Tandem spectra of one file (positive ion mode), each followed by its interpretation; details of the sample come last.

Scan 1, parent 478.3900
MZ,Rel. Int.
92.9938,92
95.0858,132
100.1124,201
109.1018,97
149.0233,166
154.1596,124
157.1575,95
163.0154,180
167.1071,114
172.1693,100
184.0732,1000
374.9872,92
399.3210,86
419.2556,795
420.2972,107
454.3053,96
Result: By mass alone: 154.1596 C10H20N+, 109.1018 C8H13+, 100.1124 C6H14N+, 95.0858 C7H11+. Eluted at 51.1 min.

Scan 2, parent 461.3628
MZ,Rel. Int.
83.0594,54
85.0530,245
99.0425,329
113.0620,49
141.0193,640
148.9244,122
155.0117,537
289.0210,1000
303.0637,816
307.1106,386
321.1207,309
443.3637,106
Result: Ion formula probably C29H49O4+. A better scan would help confirm this. Some main peaks are unassigned, so the spectrum may be mixed. Eluted at 51.3 min.

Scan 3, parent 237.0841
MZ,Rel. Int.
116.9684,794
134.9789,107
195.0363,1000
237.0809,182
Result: Likely calcium adduct ion: CaC8H21O3S+. Confidence 0.93. Eluted at 51.4 min.

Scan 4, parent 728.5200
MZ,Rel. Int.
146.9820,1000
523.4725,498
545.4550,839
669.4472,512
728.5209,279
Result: Likely formula C38H76NO8P ([M+Na]+, ion C38H76NNaO8P+). Likely class: Glycerophospholipids. Confidence 0.90. Eluted at 50.7 min.
Peak assignments: 146.9820 C2H5NaO4P+; 545.4550 C33H62NaO4+; 669.4472 C35H67NaO8P+ (C3H9N lost); 728.5209 C38H76NNaO8P+ precursor

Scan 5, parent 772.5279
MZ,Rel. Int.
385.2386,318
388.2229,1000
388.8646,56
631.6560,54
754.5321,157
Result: Composition C45H75NO7P+; not identified further. A better scan would help confirm this. Eluted at 51.1 min.

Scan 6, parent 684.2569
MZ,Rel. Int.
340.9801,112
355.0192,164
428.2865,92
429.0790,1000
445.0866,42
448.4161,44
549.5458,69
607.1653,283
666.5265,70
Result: Reads as siloxane background ion. A better scan would help confirm this. Confidence 0.93. Eluted at 51.6 min.

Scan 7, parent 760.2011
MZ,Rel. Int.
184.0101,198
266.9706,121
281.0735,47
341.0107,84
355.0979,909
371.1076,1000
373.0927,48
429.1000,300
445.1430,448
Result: Reads as siloxane background ion. A better scan would help confirm this. Confidence 0.93. Eluted at 51.2 min.

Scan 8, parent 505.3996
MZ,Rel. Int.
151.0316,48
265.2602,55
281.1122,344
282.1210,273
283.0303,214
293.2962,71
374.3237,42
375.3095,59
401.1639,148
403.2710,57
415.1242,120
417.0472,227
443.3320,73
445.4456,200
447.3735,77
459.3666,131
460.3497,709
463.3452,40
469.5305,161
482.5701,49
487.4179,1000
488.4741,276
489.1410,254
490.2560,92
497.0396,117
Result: Reads as siloxane background ion. A better scan would help confirm this. Confidence 0.93. Eluted at 52.1 min.

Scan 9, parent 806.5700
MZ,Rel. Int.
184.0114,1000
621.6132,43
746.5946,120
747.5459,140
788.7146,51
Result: Ion formula probably C46H81NO8P+. A better scan would help confirm this. Eluted at 50.2 min.

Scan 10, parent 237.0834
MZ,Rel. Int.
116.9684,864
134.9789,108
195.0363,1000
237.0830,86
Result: Likely calcium adduct ion: CaC8H21O3S+. Confidence 0.93. Eluted at 50.4 min.

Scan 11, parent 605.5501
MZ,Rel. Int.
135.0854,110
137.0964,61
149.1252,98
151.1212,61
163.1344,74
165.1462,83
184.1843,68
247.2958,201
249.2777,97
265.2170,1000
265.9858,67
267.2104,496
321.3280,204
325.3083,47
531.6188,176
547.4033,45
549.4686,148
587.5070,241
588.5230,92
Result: Likely formula C39H74O5 ([M+H-H2O]+, ion C39H73O4+). Likely class: Glycerolipids. A better scan would help confirm this. Confidence 0.88. Eluted at 51.8 min.
Peak assignments: 137.0964 C9H13O+; 265.2170 C17H29O2+; 267.2104 C20H27+

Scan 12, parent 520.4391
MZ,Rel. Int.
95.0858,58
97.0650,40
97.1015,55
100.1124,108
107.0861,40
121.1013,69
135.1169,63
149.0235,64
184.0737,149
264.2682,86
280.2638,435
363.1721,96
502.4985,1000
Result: By mass alone: 135.1169 C10H15+, 121.1013 C9H13+, 100.1124 C6H14N+, 97.1015 C7H13+, 95.0858 C7H11+. Eluted at 50.0 min.

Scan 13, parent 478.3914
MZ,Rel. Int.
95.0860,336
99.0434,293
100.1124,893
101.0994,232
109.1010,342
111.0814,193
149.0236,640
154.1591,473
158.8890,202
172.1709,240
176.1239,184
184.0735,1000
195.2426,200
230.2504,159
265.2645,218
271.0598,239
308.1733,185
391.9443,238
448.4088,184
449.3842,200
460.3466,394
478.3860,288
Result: By mass alone: 154.1591 C10H20N+, 109.1010 C8H13+, 100.1124 C6H14N+, 95.0860 C7H11+. Eluted at 50.1 min.

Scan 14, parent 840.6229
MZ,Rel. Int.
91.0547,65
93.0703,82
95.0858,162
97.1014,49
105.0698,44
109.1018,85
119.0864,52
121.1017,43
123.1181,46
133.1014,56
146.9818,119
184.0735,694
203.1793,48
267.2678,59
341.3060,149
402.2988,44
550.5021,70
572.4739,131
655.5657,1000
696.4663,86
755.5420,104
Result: By mass alone: 133.1014 C10H13+, 119.0864 C9H11+, 109.1018 C8H13+, 95.0858 C7H11+, 93.0703 C7H9+, 91.0547 C7H7+. Eluted at 51.9 min.

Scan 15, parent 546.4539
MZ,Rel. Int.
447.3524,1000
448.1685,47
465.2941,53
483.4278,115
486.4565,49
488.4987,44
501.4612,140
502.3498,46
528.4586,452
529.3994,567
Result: Ion formula probably C34H60NO4+. A better scan would help confirm this. Eluted at 50.1 min.

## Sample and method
Organism: Mus musculus
Acquired on: LTQ Orbitrap Velos
Preparation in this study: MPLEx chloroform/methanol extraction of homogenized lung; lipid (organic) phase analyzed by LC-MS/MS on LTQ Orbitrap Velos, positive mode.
Material: lung
Time: 2 days
Method: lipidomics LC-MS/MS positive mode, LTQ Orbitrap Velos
Treatment: mock infection (PBS)
Project: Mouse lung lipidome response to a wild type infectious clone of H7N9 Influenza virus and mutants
